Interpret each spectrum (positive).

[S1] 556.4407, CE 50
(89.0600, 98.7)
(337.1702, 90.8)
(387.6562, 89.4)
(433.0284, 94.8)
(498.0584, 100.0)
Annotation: Tentative composition C28H62NO9+. A better scan would help confirm this. Much of the strong signal is not assigned to this ion. RT 19.8 min.

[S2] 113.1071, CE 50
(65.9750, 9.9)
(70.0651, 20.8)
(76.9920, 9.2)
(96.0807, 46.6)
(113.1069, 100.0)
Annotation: C6H13N2+; most likely C6H12N2 as [M+H]+. No structure assigned. RT 19.8 min.
Fragment ions: m/z 113.1069 C6H13N2+ (precursor); m/z 96.0807 C6H10N+; m/z 70.0651 C4H8N+

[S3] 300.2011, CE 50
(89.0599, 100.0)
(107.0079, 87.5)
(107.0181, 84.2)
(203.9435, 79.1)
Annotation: Tentative composition C12H30NO7+. Another ion of the same compound would help confirm this. Much of the strong signal is not assigned to this ion. RT 19.8 min.

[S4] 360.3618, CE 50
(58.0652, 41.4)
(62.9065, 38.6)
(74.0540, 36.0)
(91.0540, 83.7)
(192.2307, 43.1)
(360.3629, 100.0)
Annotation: Tentatively Cetalkonium, CCCCCCCCCCCCCCCC[N+](C)(C)Cc1ccccc1 or a related isomer (C25H46N, [M]+). RT 19.9 min.
Structure candidates for C25H46N [M]+, most likely first: Cetalkonium, CCCCCCCCCCCCCCCC[N+](C)(C)Cc1ccccc1: 0.32; other: 0.68
Fragment ions: m/z 360.3629 C25H46N+ (precursor); m/z 91.0540 C7H7+; m/z 58.0652 C3H8N+

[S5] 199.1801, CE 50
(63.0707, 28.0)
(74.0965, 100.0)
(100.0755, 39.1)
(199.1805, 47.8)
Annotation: C11H23N2O+; most likely C11H22N2O as [M+H]+. No structure assigned. RT 19.9 min.
Structure candidates for C11H22N2O [M+H]+, most likely first: 3-cyclohexyl-1,1-diethylurea, CCN(CC)C(=O)NC1CCCCC1: 0.30; other: 0.70
Fragment ions: m/z 199.1805 C11H23N2O+ (precursor); m/z 100.0755 C5H10NO+; m/z 74.0965 C4H12N+

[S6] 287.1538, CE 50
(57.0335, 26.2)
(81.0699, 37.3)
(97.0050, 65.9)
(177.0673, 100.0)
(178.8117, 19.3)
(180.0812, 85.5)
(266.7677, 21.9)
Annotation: Unknown. The spectrum may be mixed. RT 19.9 min.

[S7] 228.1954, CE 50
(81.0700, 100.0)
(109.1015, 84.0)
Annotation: C13H26NO2+; most likely C13H22O2 as [M+NH4]+. No structure assigned. A better scan would help confirm this. RT 19.8 min.
Structure candidates for C13H22O2 [M+NH4]+, most likely first: 1,5-Dimethyl-1-vinylhex-4-enyl propionate, C=CC(C)(CCC=C(C)C)OC(=O)CC: 0.19; other: 0.81
Fragment ions: m/z 109.1015 C8H13+; m/z 81.0700 C6H9+

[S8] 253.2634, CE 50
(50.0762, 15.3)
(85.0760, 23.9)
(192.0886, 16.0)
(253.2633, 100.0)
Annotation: Tentative composition C16H33N2+. A better scan would help confirm this. RT 19.8 min.

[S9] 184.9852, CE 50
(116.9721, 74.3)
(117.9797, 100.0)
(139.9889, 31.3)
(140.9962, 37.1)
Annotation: Likely inorganic or metal-containing ion. RT 19.9 min.

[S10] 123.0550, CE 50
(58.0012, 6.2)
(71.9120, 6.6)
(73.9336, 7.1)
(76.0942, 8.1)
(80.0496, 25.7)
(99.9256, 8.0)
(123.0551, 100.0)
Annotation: [M+H]+ of C6H6N2O; best candidate, uncertain: Nicotinamide, NC(=O)c1cccnc1. RT 19.8 min.

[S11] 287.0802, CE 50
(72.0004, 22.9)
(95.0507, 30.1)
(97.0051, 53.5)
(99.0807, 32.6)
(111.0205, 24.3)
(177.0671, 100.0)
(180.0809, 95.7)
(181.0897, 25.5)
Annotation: Tentative composition C9H21O6P2+. RT 19.8 min.
Structure candidates for C9H20O6P2 [M+H]+, most likely first: CCC1(COP(C)(=O)OC)COP(C)(=O)OC1: 0.26; other: 0.74
Fragment ions: m/z 177.0671 C7H14O3P+; m/z 111.0205 C2H8O3P+; m/z 99.0807 C6H11O+; m/z 97.0051 CH6O3P+

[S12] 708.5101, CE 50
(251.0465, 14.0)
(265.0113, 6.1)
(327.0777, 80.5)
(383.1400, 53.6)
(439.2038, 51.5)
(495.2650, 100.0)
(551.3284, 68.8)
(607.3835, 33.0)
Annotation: Candidate ion formulas, none certain: C44H71NO4P+ (85% of fragment height). RT 19.8 min.

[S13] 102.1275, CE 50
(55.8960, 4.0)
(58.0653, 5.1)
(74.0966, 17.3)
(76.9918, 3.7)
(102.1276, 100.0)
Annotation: C6H16N+; most likely C6H15N as [M+H]+. No structure assigned. RT 19.9 min.
Structure candidates for C6H15N [M+H]+, most likely first: Triethylamine, CCN(CC)CC: 0.30; hexylamine, CCCCCCN: 0.10; other: 0.60
Fragment ions: m/z 102.1276 C6H16N+ (precursor); m/z 74.0966 C4H12N+; m/z 58.0653 C3H8N+

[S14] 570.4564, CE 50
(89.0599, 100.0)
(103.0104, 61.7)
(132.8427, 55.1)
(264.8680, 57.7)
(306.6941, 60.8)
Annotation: Tentative composition C29H64NO9+. A better scan would help confirm this. Much of the strong signal is not assigned to this ion. RT 19.9 min.

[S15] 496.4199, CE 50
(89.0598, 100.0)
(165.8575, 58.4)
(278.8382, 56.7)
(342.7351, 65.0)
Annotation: Ion formula C26H58NO7+; adduct and structure open. A better scan would help confirm this. Much of the strong signal is not assigned to this ion. RT 19.8 min.

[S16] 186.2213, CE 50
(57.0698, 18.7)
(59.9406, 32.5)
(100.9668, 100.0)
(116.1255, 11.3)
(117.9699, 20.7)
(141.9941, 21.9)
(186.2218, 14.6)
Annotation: Tentative composition C12H28N+. A better scan would help confirm this. Much of the strong signal is not assigned to this ion. The spectrum may be mixed. RT 19.9 min.

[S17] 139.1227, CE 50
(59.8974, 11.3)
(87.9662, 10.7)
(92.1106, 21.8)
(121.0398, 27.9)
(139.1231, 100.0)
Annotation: Ion formula C8H15N2+; adduct and structure open. A better scan would help confirm this. RT 19.9 min.

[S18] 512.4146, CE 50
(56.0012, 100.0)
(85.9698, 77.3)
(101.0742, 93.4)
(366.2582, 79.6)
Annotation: Tentative composition C26H58NO8+. A better scan would help confirm this. Much of the strong signal is not assigned to this ion. RT 19.9 min.

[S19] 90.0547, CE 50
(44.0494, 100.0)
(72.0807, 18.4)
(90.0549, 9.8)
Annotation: [M+H]+ of C3H7NO2; best candidate, uncertain: Alanine, CC(N)C(=O)O. Likely class: Carboxylic acids and derivatives. RT 19.9 min.
Structure candidates for C3H7NO2 [M+H]+, most likely first: Alanine, CC(N)C(=O)O: 0.51; Sarcosine, CNCC(=O)O: 0.13; other: 0.36
Fragment ions: m/z 90.0549 C3H8NO2+ (precursor); m/z 44.0494 C2H6N+

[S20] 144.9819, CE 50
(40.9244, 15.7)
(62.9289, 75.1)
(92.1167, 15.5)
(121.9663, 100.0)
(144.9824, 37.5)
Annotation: Likely inorganic or metal-containing ion. RT 19.8 min.

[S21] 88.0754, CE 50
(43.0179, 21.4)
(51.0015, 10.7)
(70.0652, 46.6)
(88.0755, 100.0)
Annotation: C4H10NO+; most likely C4H9NO as [M+H]+. No structure assigned. RT 19.8 min.
Structure candidates for C4H9NO [M+H]+, most likely first: 2-(1-Aziridinyl)ethanol, OCCN1CC1: 0.24; 3-aminobut-3-en-2-ol, C=C(N)C(C)O: 0.04; other: 0.72
Fragment ions: m/z 88.0755 C4H10NO+ (precursor); m/z 70.0652 C4H8N+; m/z 43.0179 C2H3O+

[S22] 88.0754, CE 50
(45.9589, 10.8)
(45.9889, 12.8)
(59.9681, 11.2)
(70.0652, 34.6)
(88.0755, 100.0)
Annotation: C4H10NO+; most likely C4H9NO as [M+H]+. No structure assigned. RT 19.9 min.

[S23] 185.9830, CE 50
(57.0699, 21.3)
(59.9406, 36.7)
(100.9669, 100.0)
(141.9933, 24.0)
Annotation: Likely inorganic or metal-containing ion. RT 19.9 min.

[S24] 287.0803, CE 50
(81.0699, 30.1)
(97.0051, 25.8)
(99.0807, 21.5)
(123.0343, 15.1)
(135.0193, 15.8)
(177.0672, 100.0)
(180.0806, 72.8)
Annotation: Tentative composition C9H21O6P2+. RT 19.9 min.
Structure candidates for C9H20O6P2 [M+H]+, most likely first: CCC1(COP(C)(=O)OC)COP(C)(=O)OC1: 0.27; other: 0.73
Fragment ions: m/z 177.0672 C7H14O3P+; m/z 99.0807 C6H11O+; m/z 97.0051 CH6O3P+; m/z 81.0699 C6H9+

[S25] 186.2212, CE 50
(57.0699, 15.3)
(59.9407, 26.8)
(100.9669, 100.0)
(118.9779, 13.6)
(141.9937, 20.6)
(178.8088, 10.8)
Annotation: Tentative composition C12H28N+. Much of the strong signal is not assigned to this ion. The spectrum may be mixed. RT 19.8 min.

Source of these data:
MS platform: Thermo Orbitrap Exploris 240
Run type: blank
Title: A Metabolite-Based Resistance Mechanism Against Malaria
